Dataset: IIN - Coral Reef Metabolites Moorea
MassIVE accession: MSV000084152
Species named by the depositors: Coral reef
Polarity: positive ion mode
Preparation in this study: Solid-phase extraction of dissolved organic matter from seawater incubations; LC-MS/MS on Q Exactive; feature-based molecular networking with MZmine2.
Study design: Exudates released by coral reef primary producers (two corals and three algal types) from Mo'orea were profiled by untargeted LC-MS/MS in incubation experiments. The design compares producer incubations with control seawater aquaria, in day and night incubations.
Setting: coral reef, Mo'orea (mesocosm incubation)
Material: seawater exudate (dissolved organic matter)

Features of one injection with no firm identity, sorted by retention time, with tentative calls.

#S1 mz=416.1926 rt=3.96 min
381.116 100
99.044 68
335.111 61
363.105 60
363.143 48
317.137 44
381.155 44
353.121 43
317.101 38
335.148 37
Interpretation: Likely formula C19H26O9 ([M+NH4]+, ion C19H30NO9+).

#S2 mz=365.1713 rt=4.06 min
365.171 100 C18H25N2O6+ (precursor)
347.160 24 C18H23N2O5+
333.145 16 C17H21N2O5+
315.133 13 C17H19N2O4+
347.116 5
301.111 5
260.115 4
287.135 4
319.121 4
301.144 4
Interpretation: Likely formula C18H24N2O6 ([M+H]+, ion C18H25N2O6+). This scan alone may not settle the call.

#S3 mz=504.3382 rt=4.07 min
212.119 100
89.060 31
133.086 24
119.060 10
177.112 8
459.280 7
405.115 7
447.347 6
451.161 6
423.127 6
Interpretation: Best ion formula, uncertain: C22H50NO11+.

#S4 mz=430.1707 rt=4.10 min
212.118 100
395.133 84 C19H23O9+
377.123 67 C19H21O8+
349.128 58 C18H21O7+
331.117 51 C18H19O6+
367.139 36 C18H23O8+
303.122 31 C17H19O5+
335.113 30 C17H19O7+
359.112 29 C19H19O7+
413.143 27
Interpretation: Likely formula C19H24O10 ([M+NH4]+, ion C19H28NO10+).

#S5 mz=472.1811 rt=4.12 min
419.132 100
437.144 82 C21H25O10+
391.139 70 C20H23O8+
373.129 56 C20H21O7+
447.348 38
327.122 36 C19H19O5+
345.134 36 C19H21O6+
401.117 35
212.118 35
313.106 34 C18H17O5+
Interpretation: Likely formula C21H26O11 ([M+NH4]+, ion C21H30NO11+).

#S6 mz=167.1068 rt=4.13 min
84.960 100
109.065 62 C7H9O+
107.086 53 C8H11+
123.080 46 C8H11O+
167.107 32 C10H15O2+ (precursor)
121.101 30 C9H13+
85.065 28 C5H9O+
149.096 25 C10H13O+
102.970 21
81.070 20 C6H9+
Interpretation: Likely formula C10H14O2 ([M+H]+, ion C10H15O2+).

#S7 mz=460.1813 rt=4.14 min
99.044 100 C5H7O2+
407.131 26
117.055 24 C5H9O3+
89.060 20 C4H9O2+
379.142 20
425.145 19 C20H25O10+
361.128 18 C19H21O7+
428.212 15
347.113 13 C18H19O7+
133.086 12 C6H13O3+
Interpretation: Likely formula C20H26O11 ([M+NH4]+, ion C20H30NO11+). This scan alone may not settle the call.

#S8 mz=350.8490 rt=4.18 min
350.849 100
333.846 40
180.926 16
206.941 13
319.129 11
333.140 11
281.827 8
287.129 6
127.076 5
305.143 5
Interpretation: Low-mass fragments fit 127.076 C7H11O2+.

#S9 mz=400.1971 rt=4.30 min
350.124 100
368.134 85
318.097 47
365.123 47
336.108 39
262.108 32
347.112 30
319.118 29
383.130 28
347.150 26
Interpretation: Ion formula C19H30NO8+; adduct and structure open. This scan alone may not settle the call. Much of the strong signal is not assigned to this ion.

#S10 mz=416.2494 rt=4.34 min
117.055 100 C5H9O3+
89.060 35 C4H9O2+
133.086 25 C6H13O3+
161.081 11 C7H13O4+
177.112 7 C8H17O4+
399.219 6
87.044 4
363.144 4
381.117 4
381.155 4
Interpretation: [M+NH4]+ of C17H34O10; a weak lead is COC(=O)COCCOCCOCCOCCOCCOCCOCCO or something close to it. Likely class: Carboxylic acids and derivatives.
Structure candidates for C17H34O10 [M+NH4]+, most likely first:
- COC(=O)COCCOCCOCCOCCOCCOCCOCCO (0.38)
- not listed (0.62)

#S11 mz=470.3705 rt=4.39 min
453.344 100 C24H45N4O4+
435.333 48 C24H43N4O3+
322.249 23 C18H32N3O2+
209.165 19 C12H21N2O+
114.091 14 C6H12NO+
435.174 8
96.081 6 C6H10N+
228.160 5 C12H22NO3+
417.158 5
226.192 5 C12H24N3O+
Interpretation: [M+NH4]+ of C24H44N4O4; a weak lead is O=C1CCCCCNC(=O)CCCCCNC(=O)CCCCCNC(=O)CCCCCN1 or something close to it.
Structure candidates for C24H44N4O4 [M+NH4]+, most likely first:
- O=C1CCCCCNC(=O)CCCCCNC(=O)CCCCCNC(=O)CCCCCN1 (0.27)
- not listed (0.73)

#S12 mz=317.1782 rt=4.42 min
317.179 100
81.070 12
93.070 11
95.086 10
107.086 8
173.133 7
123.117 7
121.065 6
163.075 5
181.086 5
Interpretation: Candidate ion formulas, none certain: C16H29O4S+, score 0.55. If right, neutral C16H28O4S, [M+H]+. Under C16H29O4S+: fragments: 181.086 C10H13O3+, 173.133 C13H17+, 163.075 C10H11O2+, 123.117 C9H15+, 121.065 C8H9O+, 107.086 C8H11+, 95.086 C7H11+, 93.070 C7H9+, 81.070 C6H9+.

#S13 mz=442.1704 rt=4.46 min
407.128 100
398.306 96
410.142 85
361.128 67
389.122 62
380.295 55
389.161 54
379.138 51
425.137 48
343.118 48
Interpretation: Best ion formula, uncertain: C20H28NO10+. This scan alone may not settle the call.

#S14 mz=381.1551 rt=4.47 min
381.157 100 C19H25O8+ (precursor)
363.147 57
317.139 42 C18H21O5+
345.135 40
349.139 35
299.128 33 C18H19O4+
303.125 30
215.107 29 C14H15O2+
199.112 29 C14H15O+
271.133 29 C17H19O3+
Interpretation: Likely formula C19H24O8 ([M+H]+, ion C19H25O8+).

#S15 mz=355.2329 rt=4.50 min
143.107 100 C8H15O2+
337.126 95
291.124 90
231.102 89
245.118 79
89.060 77 C4H9O2+
99.080 77 C6H11O+
319.118 71
81.070 69 C6H9+
203.107 68
Interpretation: Likely formula C16H34O8 ([M+H]+, ion C16H35O8+). This scan alone may not settle the call.

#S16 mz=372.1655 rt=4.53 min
337.127 100
319.117 66
291.122 59 C16H19O5+
355.138 55
309.132 48
319.153 38
273.111 34 C16H17O4+
277.106 29 C15H17O5+
245.117 28 C15H17O3+
337.164 26
Interpretation: Likely formula C17H22O8 ([M+NH4]+, ion C17H26NO8+).

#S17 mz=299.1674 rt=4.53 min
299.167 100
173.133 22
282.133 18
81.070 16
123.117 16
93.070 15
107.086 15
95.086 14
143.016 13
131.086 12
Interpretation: Low-mass fragments fit 123.117 C9H15+, 107.086 C8H11+, 95.086 C7H11+, 93.070 C7H9+, 81.070 C6H9+.

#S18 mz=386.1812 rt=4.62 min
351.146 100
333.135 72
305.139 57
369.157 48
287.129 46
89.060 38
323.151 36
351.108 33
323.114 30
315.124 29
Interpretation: Likely formula C18H24O8 ([M+NH4]+, ion C18H28NO8+).

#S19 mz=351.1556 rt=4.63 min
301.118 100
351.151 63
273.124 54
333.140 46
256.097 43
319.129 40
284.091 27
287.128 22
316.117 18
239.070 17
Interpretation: Precursor loses CH4O to 319.129, H2O + NH3 to 316.117.

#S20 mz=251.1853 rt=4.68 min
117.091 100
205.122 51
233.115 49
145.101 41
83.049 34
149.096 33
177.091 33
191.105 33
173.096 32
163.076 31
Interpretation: Low-mass fragments fit 117.091 C6H13O2+.

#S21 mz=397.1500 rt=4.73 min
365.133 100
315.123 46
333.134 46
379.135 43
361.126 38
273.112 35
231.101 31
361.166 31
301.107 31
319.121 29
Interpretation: Precursor loses CH2O2 + H2O to 333.134.

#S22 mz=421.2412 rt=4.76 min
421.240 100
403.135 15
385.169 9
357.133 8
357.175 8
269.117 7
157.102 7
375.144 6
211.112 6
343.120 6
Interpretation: Best ion formula, uncertain: C18H38NaO9+. This ion alone may not settle the call.

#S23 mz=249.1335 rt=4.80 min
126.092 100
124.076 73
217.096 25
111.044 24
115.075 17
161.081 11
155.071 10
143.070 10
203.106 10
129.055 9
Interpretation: Likely formula C11H20O6 ([M+H]+, ion C11H21O6+). Much of the strong signal is not assigned to this ion.

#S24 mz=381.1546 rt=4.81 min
381.157 100 C19H25O8+ (precursor)
363.147 64
317.139 64 C18H21O5+
345.135 50
299.128 42 C18H19O4+
257.118 37 C16H17O3+
271.133 37 C17H19O3+
285.113 36 C17H17O4+
349.137 35
215.107 33 C14H15O2+
Interpretation: Likely formula C19H24O8 ([M+H]+, ion C19H25O8+).

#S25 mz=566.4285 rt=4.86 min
566.426 100 C30H56N5O5+ (precursor)
548.419 42 C30H54N5O4+
209.165 33 C12H21N2O+
114.092 26 C6H12NO+
322.248 23 C18H32N3O2+
435.333 19 C24H43N4O3+
96.081 15 C6H10N+
95.049 15 C6H7O+
226.192 7 C12H24N3O+
228.159 7 C12H22NO3+
Interpretation: Best ion formula, uncertain: C30H56N5O5+.

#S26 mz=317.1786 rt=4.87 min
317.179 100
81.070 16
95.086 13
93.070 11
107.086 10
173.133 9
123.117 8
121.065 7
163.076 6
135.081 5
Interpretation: Candidate ion formulas, none certain: C16H29O4S+, score 0.51. If right, neutral C16H28O4S, [M+H]+. Under C16H29O4S+: assigned ions: 173.133 C13H17+, 163.076 C10H11O2+, 135.081 C9H11O+, 123.117 C9H15+, 121.065 C8H9O+, 107.086 C8H11+, 95.086 C7H11+, 93.070 C7H9+, 81.070 C6H9+.

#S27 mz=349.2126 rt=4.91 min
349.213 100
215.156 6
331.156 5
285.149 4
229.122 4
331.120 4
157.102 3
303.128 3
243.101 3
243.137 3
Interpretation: Reads as calcium adduct ion (CaC13H33N4O4+).

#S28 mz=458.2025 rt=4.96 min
423.171 100
405.156 99 C21H25O8+
377.163 72
359.149 53 C20H23O6+
377.119 45
387.142 43
345.133 40 C19H21O6+
363.145 40 C19H23O7+
447.346 39
99.044 38 C5H7O2+
Interpretation: Likely formula C21H28O10 ([M+NH4]+, ion C21H32NO10+).

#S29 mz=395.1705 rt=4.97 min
395.171 100 C20H27O8+ (precursor)
377.163 71
313.143 55 C19H21O4+
331.154 54 C19H23O5+
359.150 47
285.149 46 C18H21O3+
257.118 44 C16H17O3+
331.118 42 C18H19O6+
271.133 40 C17H19O3+
377.115 36
Interpretation: Likely formula C20H26O8 ([M+H]+, ion C20H27O8+). Likely class: Prenol lipids.

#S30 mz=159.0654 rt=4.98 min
159.065 100 C7H11O4+ (precursor)
117.055 21 C5H9O3+
131.086 17
99.044 12 C5H7O2+
99.080 12
81.070 11 C6H9+
106.032 9
114.055 6
113.060 6 C6H9O2+
85.065 5 C5H9O+
Interpretation: Likely formula C7H10O4 ([M+H]+, ion C7H11O4+).

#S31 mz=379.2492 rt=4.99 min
89.060 100
133.086 66
177.112 24
80.055 17
102.068 17
87.044 11 C4H7O2+
361.169 10
155.099 10
315.160 10
343.155 9
Interpretation: Best ion formula, uncertain: C22H35O5+.

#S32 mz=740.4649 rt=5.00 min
89.060 100 C4H9O2+ from *CCOCCO
133.086 56 C6H13O3+ from *CCOCCOCCO
177.113 17 C8H17O4+ from *CCOCCOCCOCCO
87.044 16 C4H7O2+
175.097 4
279.122 3
205.086 3
107.071 3
107.960 3
Interpretation: [M+NH4]+ of C32H66O17, probably HO-PEG16-OH, OCCOCCOCCOCCOCCOCCOCCOCCOCCOCCOCCOCCOCCOCCOCCOCCO. Likely class: Organooxygen compounds.
Structure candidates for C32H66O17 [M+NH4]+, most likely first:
- HO-PEG16-OH, OCCOCCOCCOCCOCCOCCOCCOCCOCCOCCOCCOCCOCCOCCOCCOCCO (0.83)
- not listed (0.17)

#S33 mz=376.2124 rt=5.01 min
376.211 100 C21H30NO5+ (precursor)
341.124 34
295.118 30
313.127 24
281.102 23
263.092 22 C14H15O5+
323.149 19
323.112 19
309.097 18
263.127 17
Interpretation: Likely formula C21H29NO5 ([M+H]+, ion C21H30NO5+). This scan alone may not settle the call.

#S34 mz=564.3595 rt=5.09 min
87.044 100 C4H7O2+
89.060 40 C4H9O2+ from *CCOCCO
113.060 28 C6H9O2+
133.086 24 C6H13O3+ from *CCOCCOCCO
131.070 15 C6H11O3+
95.049 8 C6H7O+
177.112 6 C8H17O4+ from *CCOCCOCCOCCO
157.086 5 C8H13O3+
175.097 5 C8H15O4+
447.347 4
Interpretation: [M+NH4]+ of C24H50O13, probably dodecaethylene glycol, OCCOCCOCCOCCOCCOCCOCCOCCOCCOCCOCCOCCO. Likely class: Organooxygen compounds.
Structure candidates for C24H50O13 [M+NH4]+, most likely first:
- dodecaethylene glycol, OCCOCCOCCOCCOCCOCCOCCOCCOCCOCCOCCOCCO (0.86)
- not listed (0.14)
